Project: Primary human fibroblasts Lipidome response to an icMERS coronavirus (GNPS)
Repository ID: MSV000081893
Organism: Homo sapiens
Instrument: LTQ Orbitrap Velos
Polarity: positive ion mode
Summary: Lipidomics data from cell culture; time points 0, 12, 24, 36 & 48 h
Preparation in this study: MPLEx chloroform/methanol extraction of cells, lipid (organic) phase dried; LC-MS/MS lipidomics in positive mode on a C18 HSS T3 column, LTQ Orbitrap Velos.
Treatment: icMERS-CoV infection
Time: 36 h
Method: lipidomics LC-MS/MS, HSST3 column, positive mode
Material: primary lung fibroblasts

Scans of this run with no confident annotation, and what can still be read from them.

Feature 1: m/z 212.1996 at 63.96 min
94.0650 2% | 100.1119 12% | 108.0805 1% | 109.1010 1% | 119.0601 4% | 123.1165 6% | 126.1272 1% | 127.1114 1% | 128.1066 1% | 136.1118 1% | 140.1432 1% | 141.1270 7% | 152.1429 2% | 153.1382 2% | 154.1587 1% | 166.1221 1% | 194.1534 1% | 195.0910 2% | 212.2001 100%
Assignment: Likely formula C13H25NO ([M+H]+, ion C13H26NO+).
Peak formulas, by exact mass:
- 212.2001 C13H26NO+ precursor
- 154.1587 C10H20N+ (loss of C3H6O)
- 152.1429 C10H18N+ (loss of C3H8O)
- 141.1270 C9H17O+ (loss of C4H9N)
- 140.1432 C9H18N+ (loss of C4H8O)
- 128.1066 C7H14NO+ (loss of C6H12)
- 127.1114 C8H15O+ (loss of C5H11N)
- 126.1272 C8H16N+ (loss of C5H10O)
- 123.1165 C9H15+ (loss of C4H11NO)
- 109.1010 C8H13+ (loss of C5H13NO)
- 108.0805 C7H10N+ (loss of C6H16O)
- 100.1119 C6H14N+ (loss of C7H12O)
- 94.0650 C6H8N+ (loss of C7H18O)

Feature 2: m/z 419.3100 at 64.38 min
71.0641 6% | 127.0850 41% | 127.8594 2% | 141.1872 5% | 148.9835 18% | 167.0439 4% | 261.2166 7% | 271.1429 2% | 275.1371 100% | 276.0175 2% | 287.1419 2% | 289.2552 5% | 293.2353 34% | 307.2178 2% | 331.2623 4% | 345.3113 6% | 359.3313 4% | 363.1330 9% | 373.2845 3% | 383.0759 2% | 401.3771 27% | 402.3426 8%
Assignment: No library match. Tentative formulas, best first: C21H43N2O6+ (score 0.14, explains 56%).

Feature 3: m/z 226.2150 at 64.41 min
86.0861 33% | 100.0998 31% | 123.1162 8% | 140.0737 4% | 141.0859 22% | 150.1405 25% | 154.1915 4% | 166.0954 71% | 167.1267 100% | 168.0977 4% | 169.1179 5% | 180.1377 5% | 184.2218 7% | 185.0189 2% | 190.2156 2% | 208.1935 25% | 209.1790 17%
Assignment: Ion formula probably C14H28NO+. A better scan would help confirm this. Much of the strong signal is not assigned to this ion.

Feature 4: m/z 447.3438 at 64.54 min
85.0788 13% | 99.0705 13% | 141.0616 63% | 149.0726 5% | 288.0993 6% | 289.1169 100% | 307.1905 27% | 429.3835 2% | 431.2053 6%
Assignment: Ion formula probably C28H47O4+. A better scan would help confirm this. Much of the strong signal is not assigned to this ion.

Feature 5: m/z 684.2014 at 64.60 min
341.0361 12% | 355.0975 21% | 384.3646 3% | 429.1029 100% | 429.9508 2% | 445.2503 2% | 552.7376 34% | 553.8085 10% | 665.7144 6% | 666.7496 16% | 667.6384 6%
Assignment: Reads as siloxane background ion. A better scan would help confirm this.

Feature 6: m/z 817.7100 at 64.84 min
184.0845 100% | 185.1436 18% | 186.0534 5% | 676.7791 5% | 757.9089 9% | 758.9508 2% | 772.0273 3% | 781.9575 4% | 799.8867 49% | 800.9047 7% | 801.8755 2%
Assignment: Likely the lipid SM 42:0;O2 (C47H97N2O6P, [M+H]+). A better scan would help confirm this.

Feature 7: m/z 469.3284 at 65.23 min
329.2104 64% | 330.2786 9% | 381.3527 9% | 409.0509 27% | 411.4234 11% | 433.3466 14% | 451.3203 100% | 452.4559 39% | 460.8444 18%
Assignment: Ion formula probably C30H45O4+.
Candidates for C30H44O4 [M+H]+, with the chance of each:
- Ganoderic acid dm, CC(=CCCC(C)C1CCC2(C)C3=C(CCC12C)C1(C)CCC(=O)C(C)(C)C1CC3=O)C(=O)O: 0.11
- Meliasenin B, CC(C)=CCCC1C(=O)OC2CC3(C)C4=CC(=O)C5C(C)(C)C(O)CCC5(C)C4CCC3(C)C21: 0.04
- something else: 0.85
Peak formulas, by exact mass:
- 451.3203 C30H43O3+ (loss of H2O)
- 381.3527 C28H45+ (loss of C2O4)
- 329.2104 C21H29O3+ (loss of C9H16O)

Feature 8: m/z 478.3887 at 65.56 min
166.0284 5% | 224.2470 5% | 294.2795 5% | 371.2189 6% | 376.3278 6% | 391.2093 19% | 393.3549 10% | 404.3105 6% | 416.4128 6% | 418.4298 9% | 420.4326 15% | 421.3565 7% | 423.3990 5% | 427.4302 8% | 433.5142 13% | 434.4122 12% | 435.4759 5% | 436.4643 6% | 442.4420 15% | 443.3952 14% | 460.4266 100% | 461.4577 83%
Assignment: Ion formula probably C29H52NO4+. A better scan would help confirm this.

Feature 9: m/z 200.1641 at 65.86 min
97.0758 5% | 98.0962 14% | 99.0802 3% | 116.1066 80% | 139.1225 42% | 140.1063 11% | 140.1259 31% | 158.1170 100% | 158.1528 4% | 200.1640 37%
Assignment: Likely formula C11H21NO2 ([M+H]+, ion C11H22NO2+).
Peak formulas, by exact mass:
- 200.1640 C11H22NO2+ precursor
- 158.1170 C8H16NO2+ (loss of C3H6)
- 140.1063 C8H14NO+ (loss of C3H8O)
- 116.1066 C6H14NO+ (loss of C5H8O)
- 98.0962 C6H12N+ (loss of C5H10O2)

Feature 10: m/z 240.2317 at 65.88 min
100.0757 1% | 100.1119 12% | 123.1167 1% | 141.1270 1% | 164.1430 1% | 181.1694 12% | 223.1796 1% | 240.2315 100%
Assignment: Ion formula probably C15H30NO+.

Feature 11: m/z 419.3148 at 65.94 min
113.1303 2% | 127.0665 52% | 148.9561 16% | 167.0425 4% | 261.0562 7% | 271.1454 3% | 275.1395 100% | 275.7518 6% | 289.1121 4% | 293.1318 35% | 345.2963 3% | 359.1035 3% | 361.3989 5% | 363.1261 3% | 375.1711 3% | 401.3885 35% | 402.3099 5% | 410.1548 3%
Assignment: Composition C26H43O4+; not identified further. A better scan would help confirm this. Much of the strong signal is not assigned to this ion.

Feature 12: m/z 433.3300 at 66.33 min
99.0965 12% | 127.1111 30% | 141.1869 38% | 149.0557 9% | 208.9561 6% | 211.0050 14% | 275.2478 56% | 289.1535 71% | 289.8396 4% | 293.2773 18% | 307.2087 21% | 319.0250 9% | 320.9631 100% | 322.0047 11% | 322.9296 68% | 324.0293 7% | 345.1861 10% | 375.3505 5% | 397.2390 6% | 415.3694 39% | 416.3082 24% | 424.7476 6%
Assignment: Ion formula probably C27H45O4+. The call may need more than this one scan. Much of the strong signal is not assigned to this ion.

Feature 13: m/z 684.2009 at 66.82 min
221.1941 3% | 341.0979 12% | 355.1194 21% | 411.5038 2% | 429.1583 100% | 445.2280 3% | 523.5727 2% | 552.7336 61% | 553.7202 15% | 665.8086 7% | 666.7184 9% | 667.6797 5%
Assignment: Reads as siloxane background ion. A better scan would help confirm this.

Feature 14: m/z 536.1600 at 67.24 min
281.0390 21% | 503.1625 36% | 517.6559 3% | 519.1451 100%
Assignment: Reads as siloxane background ion. A better scan would help confirm this.

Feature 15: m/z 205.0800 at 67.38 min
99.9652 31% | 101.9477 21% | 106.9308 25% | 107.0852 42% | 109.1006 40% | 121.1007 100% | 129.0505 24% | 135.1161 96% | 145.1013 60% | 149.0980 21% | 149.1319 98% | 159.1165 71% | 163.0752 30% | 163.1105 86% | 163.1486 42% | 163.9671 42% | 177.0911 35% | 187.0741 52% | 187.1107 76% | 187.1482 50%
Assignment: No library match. No confident formula. Small ions: 145.1013 C11H13+.

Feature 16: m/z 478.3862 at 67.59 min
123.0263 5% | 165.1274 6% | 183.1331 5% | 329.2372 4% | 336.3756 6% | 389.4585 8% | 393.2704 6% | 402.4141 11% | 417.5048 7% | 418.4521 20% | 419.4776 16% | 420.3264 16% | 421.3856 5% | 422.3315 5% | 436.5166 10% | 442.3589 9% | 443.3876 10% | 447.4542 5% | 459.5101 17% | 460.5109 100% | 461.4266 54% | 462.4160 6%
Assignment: Ion formula probably C29H52NO4+. A better scan would help confirm this. Much of the strong signal is not assigned to this ion.

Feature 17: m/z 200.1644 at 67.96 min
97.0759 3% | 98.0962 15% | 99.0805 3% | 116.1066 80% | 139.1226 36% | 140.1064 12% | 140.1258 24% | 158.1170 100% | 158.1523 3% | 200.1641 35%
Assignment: Likely formula C11H21NO2 ([M+H]+, ion C11H22NO2+).
Peak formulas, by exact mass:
- 200.1641 C11H22NO2+ precursor
- 158.1170 C8H16NO2+ (loss of C3H6)
- 140.1064 C8H14NO+ (loss of C3H8O)
- 116.1066 C6H14NO+ (loss of C5H8O)
- 98.0962 C6H12N+ (loss of C5H10O2)

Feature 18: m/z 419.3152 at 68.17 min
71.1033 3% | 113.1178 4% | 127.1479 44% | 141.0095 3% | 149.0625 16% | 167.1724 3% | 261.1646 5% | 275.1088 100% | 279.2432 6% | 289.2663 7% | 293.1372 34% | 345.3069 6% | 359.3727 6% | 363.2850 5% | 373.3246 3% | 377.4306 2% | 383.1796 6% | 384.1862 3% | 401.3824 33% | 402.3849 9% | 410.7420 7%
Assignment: Composition C26H43O4+; not identified further. A better scan would help confirm this. Much of the strong signal is not assigned to this ion.

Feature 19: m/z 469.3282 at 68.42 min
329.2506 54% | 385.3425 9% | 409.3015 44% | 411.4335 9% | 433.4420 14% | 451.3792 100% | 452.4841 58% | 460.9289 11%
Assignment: Ion formula probably C28H46NaO4+. Another ion of the same compound would help confirm this.

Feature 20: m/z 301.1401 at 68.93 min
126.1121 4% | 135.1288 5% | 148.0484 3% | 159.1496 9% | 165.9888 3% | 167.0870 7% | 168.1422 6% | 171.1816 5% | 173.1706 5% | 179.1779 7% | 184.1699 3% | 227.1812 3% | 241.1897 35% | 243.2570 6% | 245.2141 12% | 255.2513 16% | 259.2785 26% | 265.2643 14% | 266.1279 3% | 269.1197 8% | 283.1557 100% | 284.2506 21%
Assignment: Ion formula probably C16H22NaO4+. Another ion of the same compound would help confirm this.

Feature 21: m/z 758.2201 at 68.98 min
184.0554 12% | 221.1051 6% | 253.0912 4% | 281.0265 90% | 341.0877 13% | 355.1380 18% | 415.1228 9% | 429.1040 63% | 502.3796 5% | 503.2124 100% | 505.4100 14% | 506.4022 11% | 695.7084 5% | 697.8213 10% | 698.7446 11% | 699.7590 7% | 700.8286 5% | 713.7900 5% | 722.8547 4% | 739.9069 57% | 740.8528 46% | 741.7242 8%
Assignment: Reads as siloxane background ion. A better scan would help confirm this.

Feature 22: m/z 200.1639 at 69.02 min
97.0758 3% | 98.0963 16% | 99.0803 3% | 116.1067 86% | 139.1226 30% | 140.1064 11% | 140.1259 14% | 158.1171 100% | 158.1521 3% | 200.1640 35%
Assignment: Likely formula C11H21NO2 ([M+H]+, ion C11H22NO2+).
Peak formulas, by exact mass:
- 200.1640 C11H22NO2+ precursor
- 158.1171 C8H16NO2+ (loss of C3H6)
- 140.1064 C8H14NO+ (loss of C3H8O)
- 116.1067 C6H14NO+ (loss of C5H8O)
- 98.0963 C6H12N+ (loss of C5H10O2)
